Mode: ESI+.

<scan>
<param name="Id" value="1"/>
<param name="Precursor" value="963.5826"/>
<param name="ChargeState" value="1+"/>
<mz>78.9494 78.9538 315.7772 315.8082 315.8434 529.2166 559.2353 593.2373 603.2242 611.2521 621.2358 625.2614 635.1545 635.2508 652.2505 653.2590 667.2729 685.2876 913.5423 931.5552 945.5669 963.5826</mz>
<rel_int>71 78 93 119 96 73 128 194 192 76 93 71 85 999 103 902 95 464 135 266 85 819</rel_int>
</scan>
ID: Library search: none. No formula scored well. Losses from the precursor: CH4O to 931.5552. Eluted at 7.1 min.

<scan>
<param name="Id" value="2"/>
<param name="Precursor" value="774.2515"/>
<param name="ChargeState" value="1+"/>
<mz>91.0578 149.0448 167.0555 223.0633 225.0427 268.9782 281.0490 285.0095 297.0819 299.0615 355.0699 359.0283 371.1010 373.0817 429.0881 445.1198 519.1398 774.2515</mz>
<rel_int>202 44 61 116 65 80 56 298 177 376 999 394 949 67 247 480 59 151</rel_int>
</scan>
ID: Reads as siloxane background ion. Eluted at 7.4 min.

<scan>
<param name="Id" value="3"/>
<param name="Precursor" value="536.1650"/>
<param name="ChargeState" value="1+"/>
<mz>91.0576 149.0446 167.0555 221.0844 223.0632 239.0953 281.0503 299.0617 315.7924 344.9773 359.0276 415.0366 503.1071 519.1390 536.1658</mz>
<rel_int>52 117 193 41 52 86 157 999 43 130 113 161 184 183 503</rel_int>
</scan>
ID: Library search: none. No formula scored well. Losses from the precursor: NH3 to 519.1390. Fragments with one fitting formula: 149.0446 C5H9O5+. Eluted at 7.1 min.

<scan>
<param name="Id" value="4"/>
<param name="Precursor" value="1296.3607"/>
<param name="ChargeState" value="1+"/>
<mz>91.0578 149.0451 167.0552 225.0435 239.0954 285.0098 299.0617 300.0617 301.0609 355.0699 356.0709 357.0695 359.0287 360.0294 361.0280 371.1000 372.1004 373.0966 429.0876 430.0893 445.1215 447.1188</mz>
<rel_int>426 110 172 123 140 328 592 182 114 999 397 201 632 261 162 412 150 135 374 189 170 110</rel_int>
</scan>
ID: Reads as siloxane background ion. Eluted at 8.4 min.

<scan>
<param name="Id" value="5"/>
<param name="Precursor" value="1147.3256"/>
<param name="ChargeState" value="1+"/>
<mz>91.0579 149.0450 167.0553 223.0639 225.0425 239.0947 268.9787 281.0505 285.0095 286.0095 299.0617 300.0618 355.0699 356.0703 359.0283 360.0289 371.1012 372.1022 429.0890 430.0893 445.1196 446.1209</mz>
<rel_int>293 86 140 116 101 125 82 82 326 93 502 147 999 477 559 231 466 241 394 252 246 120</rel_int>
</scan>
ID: Reads as siloxane background ion. Eluted at 7.1 min.

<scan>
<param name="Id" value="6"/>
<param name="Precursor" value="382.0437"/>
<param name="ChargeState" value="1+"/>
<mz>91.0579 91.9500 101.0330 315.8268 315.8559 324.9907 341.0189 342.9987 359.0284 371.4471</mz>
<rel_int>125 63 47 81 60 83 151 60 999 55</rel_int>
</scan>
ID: Reads as siloxane background ion. Eluted at 8.3 min.

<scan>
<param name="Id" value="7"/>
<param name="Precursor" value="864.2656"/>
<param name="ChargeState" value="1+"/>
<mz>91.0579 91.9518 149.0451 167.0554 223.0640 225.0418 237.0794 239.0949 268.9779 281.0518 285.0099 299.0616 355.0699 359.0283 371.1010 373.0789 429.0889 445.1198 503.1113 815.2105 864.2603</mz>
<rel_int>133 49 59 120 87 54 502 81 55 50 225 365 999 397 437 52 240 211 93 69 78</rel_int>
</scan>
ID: Reads as siloxane background ion. Eluted at 8.5 min.

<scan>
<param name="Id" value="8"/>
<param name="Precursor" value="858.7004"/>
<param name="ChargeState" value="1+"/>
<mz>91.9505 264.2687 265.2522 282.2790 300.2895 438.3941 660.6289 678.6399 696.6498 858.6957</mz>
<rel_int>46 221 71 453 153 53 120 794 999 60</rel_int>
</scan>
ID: Tentatively the lipid HexCer 43:1;O4 (C49H95NO10, [M+H]+). Eluted at 7.7 min.
Peak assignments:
- m/z 264.2687 C18H34N+
- m/z 265.2522 C18H33O+
- m/z 282.2790 C18H36NO+
- m/z 300.2895 C18H38NO2+
- m/z 438.3941 C27H52NO3+
- m/z 660.6289 C43H82NO3+ loss of C6H14O7
- m/z 678.6399 C43H84NO4+ loss of C6H12O6
- m/z 696.6498 C43H86NO5+ loss of C6H10O5
- m/z 858.6957 precursor

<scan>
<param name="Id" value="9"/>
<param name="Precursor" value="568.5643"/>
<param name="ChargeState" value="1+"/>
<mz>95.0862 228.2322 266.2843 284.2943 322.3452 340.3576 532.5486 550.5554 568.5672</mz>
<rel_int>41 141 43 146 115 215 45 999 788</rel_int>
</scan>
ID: Tentatively the lipid Cer 36:0;O2 (C36H73NO3, [M+H]+). Eluted at 7.7 min.
Peak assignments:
- m/z 95.0862 C7H11+
- m/z 228.2322 C14H30NO+
- m/z 266.2843 C18H36N+
- m/z 284.2943 C18H38NO+
- m/z 340.3576 C22H46NO+
- m/z 550.5554 C36H72NO2+ loss of H2O
- m/z 568.5672 precursor

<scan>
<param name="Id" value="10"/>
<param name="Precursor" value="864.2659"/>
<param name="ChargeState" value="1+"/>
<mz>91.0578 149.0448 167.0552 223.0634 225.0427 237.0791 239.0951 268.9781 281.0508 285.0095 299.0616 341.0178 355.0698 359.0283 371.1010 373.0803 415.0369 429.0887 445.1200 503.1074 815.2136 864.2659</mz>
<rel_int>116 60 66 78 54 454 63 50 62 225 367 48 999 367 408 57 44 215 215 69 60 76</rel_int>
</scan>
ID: Reads as siloxane background ion. Eluted at 7.4 min.

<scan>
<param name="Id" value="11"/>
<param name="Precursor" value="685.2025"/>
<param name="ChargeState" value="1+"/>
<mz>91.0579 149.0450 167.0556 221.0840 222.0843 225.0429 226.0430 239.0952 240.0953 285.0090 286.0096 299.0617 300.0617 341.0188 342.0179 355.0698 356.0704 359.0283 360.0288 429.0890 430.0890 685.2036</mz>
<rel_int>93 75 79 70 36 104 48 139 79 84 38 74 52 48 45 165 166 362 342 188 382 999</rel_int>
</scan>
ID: Reads as siloxane background ion. Eluted at 8.2 min.

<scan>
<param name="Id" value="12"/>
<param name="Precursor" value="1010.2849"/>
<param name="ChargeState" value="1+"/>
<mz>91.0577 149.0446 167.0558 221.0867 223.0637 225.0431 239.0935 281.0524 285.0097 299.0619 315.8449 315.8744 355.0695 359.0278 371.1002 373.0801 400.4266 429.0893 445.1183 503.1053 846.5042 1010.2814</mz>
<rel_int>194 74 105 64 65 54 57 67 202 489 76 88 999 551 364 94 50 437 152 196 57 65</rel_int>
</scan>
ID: Reads as siloxane background ion. Eluted at 7.6 min.

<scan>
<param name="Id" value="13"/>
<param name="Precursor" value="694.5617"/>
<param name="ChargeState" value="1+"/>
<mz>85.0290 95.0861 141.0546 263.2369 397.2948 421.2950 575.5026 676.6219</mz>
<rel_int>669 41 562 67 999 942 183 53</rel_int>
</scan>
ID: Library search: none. Ranked ion formulas (unconfirmed): C41H76NO7+ (82% of fragment height). Top candidate: [M+H]+ of C41H75NO7. Assuming C41H76NO7+: main product ions: 575.5026 C37H67O4+, 421.2950 C25H41O5+, 397.2948 C23H41O5+, 263.2369 C18H31O+, 141.0546 C7H9O3+, 95.0861 C7H11+, 85.0290 C4H5O2+. Eluted at 7.3 min.

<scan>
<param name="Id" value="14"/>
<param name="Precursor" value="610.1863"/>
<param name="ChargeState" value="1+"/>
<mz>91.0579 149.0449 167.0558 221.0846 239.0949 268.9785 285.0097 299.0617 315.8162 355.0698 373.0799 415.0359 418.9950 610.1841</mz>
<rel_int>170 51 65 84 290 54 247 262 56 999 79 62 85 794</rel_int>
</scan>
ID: Reads as siloxane background ion. Eluted at 8.6 min.

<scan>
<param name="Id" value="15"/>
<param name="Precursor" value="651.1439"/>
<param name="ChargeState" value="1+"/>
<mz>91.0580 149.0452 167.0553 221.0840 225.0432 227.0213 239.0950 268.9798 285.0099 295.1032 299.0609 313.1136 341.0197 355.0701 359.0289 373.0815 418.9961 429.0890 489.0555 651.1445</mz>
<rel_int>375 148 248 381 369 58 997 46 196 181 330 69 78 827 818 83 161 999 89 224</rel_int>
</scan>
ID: Reads as siloxane background ion. Eluted at 8.2 min.

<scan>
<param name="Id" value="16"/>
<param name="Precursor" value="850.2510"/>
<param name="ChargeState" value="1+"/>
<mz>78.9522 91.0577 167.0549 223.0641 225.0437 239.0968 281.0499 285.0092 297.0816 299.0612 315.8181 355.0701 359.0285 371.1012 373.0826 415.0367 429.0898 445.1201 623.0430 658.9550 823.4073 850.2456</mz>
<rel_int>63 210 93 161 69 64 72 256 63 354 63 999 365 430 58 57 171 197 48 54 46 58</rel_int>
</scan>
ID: Reads as siloxane background ion. Eluted at 7.5 min.

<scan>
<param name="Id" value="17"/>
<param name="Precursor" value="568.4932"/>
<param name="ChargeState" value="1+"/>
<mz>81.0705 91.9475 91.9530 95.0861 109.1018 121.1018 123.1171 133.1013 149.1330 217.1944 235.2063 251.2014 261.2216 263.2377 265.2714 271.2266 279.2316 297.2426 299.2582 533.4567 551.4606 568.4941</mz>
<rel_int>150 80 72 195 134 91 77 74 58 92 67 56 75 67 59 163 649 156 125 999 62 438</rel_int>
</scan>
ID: C34H66NO5+; most likely C34H62O5 as [M+NH4]+. No structure assigned. Likely class: Glycerolipids. Eluted at 7.1 min.
Peak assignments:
- m/z 81.0705 C6H9+
- m/z 95.0861 C7H11+
- m/z 109.1018 C8H13+
- m/z 121.1018 C9H13+
- m/z 123.1171 C9H15+
- m/z 133.1013 C10H13+
- m/z 149.1330 C11H17+
- m/z 217.1944 C16H25+
- m/z 235.2063 C16H27O+
- m/z 251.2014 C16H27O2+
- m/z 261.2216 C18H29O+
- m/z 263.2377 C18H31O+
- m/z 271.2266 C16H31O3+
- m/z 279.2316 C18H31O2+
- m/z 297.2426 C18H33O3+
- m/z 299.2582 C18H35O3+
- m/z 533.4567 C34H61O4+ loss of H2O + NH3
- m/z 568.4941 precursor

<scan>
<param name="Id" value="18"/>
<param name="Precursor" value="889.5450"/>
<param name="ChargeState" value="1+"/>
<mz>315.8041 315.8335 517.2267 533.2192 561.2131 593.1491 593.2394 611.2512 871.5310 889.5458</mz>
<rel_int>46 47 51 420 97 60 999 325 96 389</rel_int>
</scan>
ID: C54H73N4O7+; most likely C54H72N4O7 as [M+H]+. No structure assigned. Likely class: Tetrapyrroles and derivatives. Eluted at 8.4 min.
Peak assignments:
- m/z 533.2192 C32H29N4O4+
- m/z 561.2131 C33H29N4O5+
- m/z 593.2394 C34H33N4O6+
- m/z 611.2512 C34H35N4O7+
- m/z 889.5458 precursor

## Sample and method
Species: Rivularia
Acquired on: Q Exactive
Method: metabolomics LC-MS/MS, positive mode, Q Exactive
Data set: Native Metabolomics Protease Inhibitor Screening of Cyanobacteria Extracts
Keywords: Functional Metabolomics, Native Metabolomics, LC-MS/MS, Protease Inhibitor
Repository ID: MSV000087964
